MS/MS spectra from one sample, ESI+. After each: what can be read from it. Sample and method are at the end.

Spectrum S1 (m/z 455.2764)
155.0105 999 C3H8O5P+
98.9842 445 H4O4P+
173.0211 150 C3H10O6P+
69.0703 82 C5H9+
229.0485 78
81.0701 71 C6H9+
57.0704 44 C4H9+
97.1014 42 C7H13+
Interpretation: A weak lead: LPG O-15:1, C21H43O8P, [M+H]+. Estimated probability 0.51. It comes off at 376 s.

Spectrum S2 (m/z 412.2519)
84.0809 999 C5H10N+
126.0219 697 C2H8NO3S+
412.2531 448 precursor
145.0610 280
287.2371 275 C20H31O+ loss of C2H7NO3S
93.0700 190 C7H9+
95.0858 177 C7H11+
105.0700 156 C8H9+
133.1014 152 C10H13+
175.1480 140 C13H19+
269.2279 99 C20H29+ loss of C2H9NO4S
203.1795 95 C15H23+
81.0703 82 C6H9+
245.2260 78 C18H29+ loss of C4H9NO4S
121.1010 75 C9H13+
147.1160 70 C11H15+
177.1638 69 C13H21+
119.0854 69 C9H11+
107.0856 67 C8H11+
371.1624 62
130.0861 61 C6H12NO2+
85.0840 59
Interpretation: Ion formula probably C22H38NO4S+. This scan alone may not settle the call. Estimated probability 0.76. It comes off at 377 s.

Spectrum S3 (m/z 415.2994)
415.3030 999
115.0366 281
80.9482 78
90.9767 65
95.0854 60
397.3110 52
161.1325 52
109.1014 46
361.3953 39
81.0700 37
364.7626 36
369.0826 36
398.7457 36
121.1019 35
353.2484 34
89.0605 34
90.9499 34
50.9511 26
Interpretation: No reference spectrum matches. Formula: undetermined. Small ions: 161.1325 C12H17+, 121.1019 C9H13+, 109.1014 C8H13+, 95.0854 C7H11+, 89.0605 C4H9O2+, 81.0700 C6H9+. It comes off at 382 s.

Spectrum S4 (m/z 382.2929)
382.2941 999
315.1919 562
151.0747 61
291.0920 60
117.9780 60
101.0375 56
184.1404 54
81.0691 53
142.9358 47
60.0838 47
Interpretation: Ion formula probably C22H40NO4+. This scan alone may not settle the call. It comes off at 383 s.

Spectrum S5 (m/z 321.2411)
321.2402 999 precursor
69.0702 715 C5H9+
97.1013 531 C7H13+
245.2268 529 C18H29+ loss of H5NaO3
83.0858 518 C6H11+
81.0701 485 C6H9+
95.0857 443 C7H11+
263.2373 419 C18H31O+ loss of H3NaO2
113.0962 302 C7H13O+
57.0704 279 C4H9+
147.1172 276 C11H15+ loss of C7H19NaO3
111.1169 274 C8H15+
107.0855 255 C8H11+
109.1013 254 C8H13+
133.1013 250 C10H13+ loss of C8H21NaO3
135.1168 242 C10H15+ loss of C8H19NaO3
121.1013 236 C9H13+
149.1327 217 C11H17+ loss of C7H17NaO3
131.0858 215 C10H11+ loss of C8H23NaO3
85.1014 213 C6H13+
151.1116 207 C10H15O+ loss of C8H19NaO2
105.0703 199 C8H9+
Interpretation: Ion formula probably C18H34NaO3+. Estimated probability 0.50. It comes off at 391 s.

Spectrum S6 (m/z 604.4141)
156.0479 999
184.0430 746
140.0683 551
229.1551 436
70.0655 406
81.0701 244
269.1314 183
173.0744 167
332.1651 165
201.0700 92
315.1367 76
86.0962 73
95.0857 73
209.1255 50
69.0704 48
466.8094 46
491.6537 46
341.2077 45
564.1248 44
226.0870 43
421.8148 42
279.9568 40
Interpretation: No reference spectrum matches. Formula: undetermined. Small ions: 95.0857 C7H11+, 86.0962 C5H12N+, 81.0701 C6H9+, 70.0655 C4H8N+. Commonly read as 70.0655 (proline immonium), though other structures fit. It comes off at 399 s.

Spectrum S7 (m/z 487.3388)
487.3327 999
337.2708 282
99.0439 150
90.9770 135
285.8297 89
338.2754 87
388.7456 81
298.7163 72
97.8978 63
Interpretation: Composition C28H48NaO5+; not identified further. Another ion of the same compound would help confirm this. It comes off at 407 s.

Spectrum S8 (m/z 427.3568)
149.0963 999 C10H13O+
151.0755 292 C9H11O2+
339.2215 102
357.2313 88
109.1014 84 C8H13+
191.1066 74 C12H15O2+
95.0855 73 C7H11+
165.0910 67 C10H13O2+
340.2247 65
177.1637 63 C13H21+
135.1169 61 C10H15+
121.1013 54 C9H13+
81.0699 47 C6H9+
358.2357 46
203.1799 46 C15H23+
150.0994 43
189.1639 41 C14H21+
Interpretation: Ion C29H47O2+, likely [M+H]+ of C29H46O2; structure open. Estimated probability 0.81. It comes off at 414 s.
Structure candidates for C29H46O2 [M+H]+, most likely first: CC(C)=CCCC(C)=CCCC(C)CCCC1(C)CCc2c(C)c(O)c(C)c(C)c2O1 (0.43) | CC(C)=CCCC(C)=CCCC(C)=CCCC(C)CCc1c(C)c(O)c(C)c(C)c1O (0.11) | something else (0.46)

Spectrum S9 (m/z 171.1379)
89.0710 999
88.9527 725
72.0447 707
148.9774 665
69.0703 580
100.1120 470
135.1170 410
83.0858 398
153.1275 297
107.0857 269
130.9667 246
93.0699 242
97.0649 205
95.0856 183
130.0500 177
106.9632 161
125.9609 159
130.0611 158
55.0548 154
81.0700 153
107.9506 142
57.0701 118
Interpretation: Ion C10H19O2+, likely [M+H]+ of C10H18O2; structure open. Some main peaks are unassigned, so the spectrum may be mixed. It comes off at 418 s.

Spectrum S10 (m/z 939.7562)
339.2214 999
357.2325 852 C25H29N2+
639.4904 350
321.2098 339 C22H27NO+•
340.2261 73
375.2435 53 C25H31N2O+
Interpretation: Ion formula probably C54H103N2O10+. Another ion of the same compound would help confirm this. Estimated probability 0.58. It comes off at 418 s.

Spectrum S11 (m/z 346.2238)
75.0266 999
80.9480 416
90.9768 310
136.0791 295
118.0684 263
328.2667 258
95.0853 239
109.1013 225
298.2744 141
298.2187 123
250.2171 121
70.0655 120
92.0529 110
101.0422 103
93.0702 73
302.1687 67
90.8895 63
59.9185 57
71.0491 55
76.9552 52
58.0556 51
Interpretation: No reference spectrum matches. Formula: undetermined. Small ions: 109.1013 C8H13+, 95.0853 C7H11+, 93.0702 C7H9+, 71.0491 C4H7O+, 70.0655 C4H8N+. It comes off at 435 s.

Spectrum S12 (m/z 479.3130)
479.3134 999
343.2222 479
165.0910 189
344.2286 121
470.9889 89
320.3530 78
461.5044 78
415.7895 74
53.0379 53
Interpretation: Ion formula probably C29H44NaO4+. This scan alone may not settle the call. It comes off at 440 s.

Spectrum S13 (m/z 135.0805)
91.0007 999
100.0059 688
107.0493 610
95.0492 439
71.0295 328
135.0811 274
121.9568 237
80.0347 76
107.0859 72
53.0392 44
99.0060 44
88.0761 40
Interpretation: Composition C9H11O+; not identified further. Some main peaks are unassigned, so the spectrum may be mixed. It comes off at 444 s.

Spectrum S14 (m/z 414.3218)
130.0502 999 C5H8NO3+
148.0605 897 C5H10NO4+
84.0446 440 C4H6NO+
102.0551 269 C4H8NO2+
90.9766 242
57.0703 80 C4H9+
71.0857 66 C5H11+
277.0691 58
216.0810 57
Interpretation: [M+H]+ of C23H43NO5; probably Glu-C18:0, CCCCCCCCCCCCCCCCCC(=O)NC(CCC(=O)O)C(=O)O or a near isomer. Class: Carboxylic acids and derivatives. Estimated probability 0.86. It comes off at 455 s.
Structure candidates for C23H43NO5 [M+H]+, most likely first: Glu-C18:0, CCCCCCCCCCCCCCCCCC(=O)NC(CCC(=O)O)C(=O)O (0.86) | something else (0.14)

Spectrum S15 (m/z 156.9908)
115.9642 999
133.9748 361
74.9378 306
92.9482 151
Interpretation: Likely inorganic or metal-containing ion. Estimated probability 0.80. It comes off at 456 s.

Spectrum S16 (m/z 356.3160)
72.0811 999 C4H10N+
118.0863 725 C5H12NO2+
90.9767 262
220.9349 173
95.0855 58 C7H11+
310.3097 52 C20H40NO+ loss of CH2O2
72.0447 50 C3H6NO+
115.9642 43
Interpretation: Ion C21H42NO3+, likely [M+H]+ of C21H41NO3; structure open. Estimated probability 0.96. It comes off at 476 s.
Structure candidates for C21H41NO3 [M+H]+, most likely first: N-Palmitoyl valine, CCCCCCCCCCCCCCCC(=O)NC(C(=O)O)C(C)C (0.30) | 2-(hexadecanoylamino)pentanoic acid, CCCCCCCCCCCCCCCC(=O)NC(CCC)C(=O)O (0.04) | something else (0.66)

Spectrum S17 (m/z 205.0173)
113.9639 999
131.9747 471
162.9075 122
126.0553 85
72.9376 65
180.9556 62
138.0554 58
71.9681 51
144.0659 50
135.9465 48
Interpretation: Likely inorganic or metal-containing ion. Estimated probability 0.80. It comes off at 481 s.

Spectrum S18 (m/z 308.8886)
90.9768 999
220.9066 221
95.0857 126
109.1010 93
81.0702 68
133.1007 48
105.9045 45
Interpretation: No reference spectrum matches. Formula: undetermined. Small ions: 95.0857 C7H11+, 81.0702 C6H9+. It comes off at 482 s.

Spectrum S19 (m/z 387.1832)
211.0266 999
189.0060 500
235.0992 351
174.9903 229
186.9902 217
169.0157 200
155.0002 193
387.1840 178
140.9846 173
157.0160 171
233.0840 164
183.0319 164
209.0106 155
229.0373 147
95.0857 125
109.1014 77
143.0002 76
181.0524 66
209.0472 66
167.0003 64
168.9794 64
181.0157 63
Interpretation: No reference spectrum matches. Formula: undetermined. Small ions: 109.1014 C8H13+, 95.0857 C7H11+. It comes off at 489 s.
